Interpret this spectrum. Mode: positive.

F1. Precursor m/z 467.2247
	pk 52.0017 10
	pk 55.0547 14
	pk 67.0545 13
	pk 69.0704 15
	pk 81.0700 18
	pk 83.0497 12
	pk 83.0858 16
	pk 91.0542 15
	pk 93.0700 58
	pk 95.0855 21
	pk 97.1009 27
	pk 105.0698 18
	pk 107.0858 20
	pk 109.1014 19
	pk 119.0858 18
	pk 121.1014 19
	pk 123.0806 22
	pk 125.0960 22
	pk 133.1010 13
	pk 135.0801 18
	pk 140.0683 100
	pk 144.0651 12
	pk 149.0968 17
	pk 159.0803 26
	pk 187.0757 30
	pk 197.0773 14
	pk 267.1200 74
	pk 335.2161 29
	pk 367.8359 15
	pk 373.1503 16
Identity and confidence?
Fragments with one fitting formula: 144.0651 C6H10NO3+, 135.0801 C9H11O+, 133.1010 C10H13+, 125.0960 C8H13O+, 123.0806 C8H11O+, 121.1014 C9H13+, 119.0858 C9H11+, 109.1014 C8H13+, 107.0858 C8H11+, 105.0698 C8H9+, 97.1009 C7H13+, 95.0855 C7H11+, 93.0700 C7H9+, 91.0542 C7H7+, 83.0858 C6H11+, 81.0700 C6H9+, 69.0704 C5H9+, 67.0545 C5H7+. Often a marker: 91.0542 (benzyl or tropylium); isomers are possible. Eluted at 285 s.

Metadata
Mass spectrometer: Q Exactive
Preparation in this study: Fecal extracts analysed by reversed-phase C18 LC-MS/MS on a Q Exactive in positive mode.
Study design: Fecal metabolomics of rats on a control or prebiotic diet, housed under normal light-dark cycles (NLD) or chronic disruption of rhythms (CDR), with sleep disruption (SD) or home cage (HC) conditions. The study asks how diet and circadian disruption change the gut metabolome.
Run type: medium control
Dataset: ONR Primary - Rat - fecal
Tags: ONR, Stool, metabolomics, sleep, GNPS
Accession: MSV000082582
